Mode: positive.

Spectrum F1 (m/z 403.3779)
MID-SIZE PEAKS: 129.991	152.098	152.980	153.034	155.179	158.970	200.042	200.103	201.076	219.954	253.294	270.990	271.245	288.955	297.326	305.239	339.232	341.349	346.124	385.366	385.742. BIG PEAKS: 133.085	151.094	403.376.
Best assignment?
Best ion formula, uncertain: C24H51O4+. Much of the strong signal is not assigned to this ion. Eluted at 534 s.

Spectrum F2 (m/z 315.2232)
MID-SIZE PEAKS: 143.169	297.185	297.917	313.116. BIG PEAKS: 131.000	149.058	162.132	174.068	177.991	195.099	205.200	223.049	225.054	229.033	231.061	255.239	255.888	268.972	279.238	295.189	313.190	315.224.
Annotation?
Best ion formula, uncertain: C14H32N2NaO4+. Another ion of the same compound would help confirm this. Much of the strong signal is not assigned to this ion. Eluted at 72 s.

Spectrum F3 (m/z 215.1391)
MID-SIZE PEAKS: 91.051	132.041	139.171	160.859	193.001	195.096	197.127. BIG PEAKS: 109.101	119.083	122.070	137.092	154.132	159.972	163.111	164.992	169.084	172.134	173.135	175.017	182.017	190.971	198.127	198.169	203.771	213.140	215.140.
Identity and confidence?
Best ion formula, uncertain: C10H19N2O3+. Eluted at 159 s.

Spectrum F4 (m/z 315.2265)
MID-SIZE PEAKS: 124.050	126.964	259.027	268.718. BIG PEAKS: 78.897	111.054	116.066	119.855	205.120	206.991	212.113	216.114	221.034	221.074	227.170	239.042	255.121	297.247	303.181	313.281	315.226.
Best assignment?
Best ion formula, uncertain: C14H32N2NaO4+. Another ion of the same compound would help confirm this. Much of the strong signal is not assigned to this ion. Eluted at 90 s.

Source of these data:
Species: Homo sapiens
MS platform: maXis
This injection: method: electrospray ionization (positive), C18 reverse phase, maXis Impact; extract: ethanol-water (1:1); clinical group: healthy; material: skin swab
Dataset: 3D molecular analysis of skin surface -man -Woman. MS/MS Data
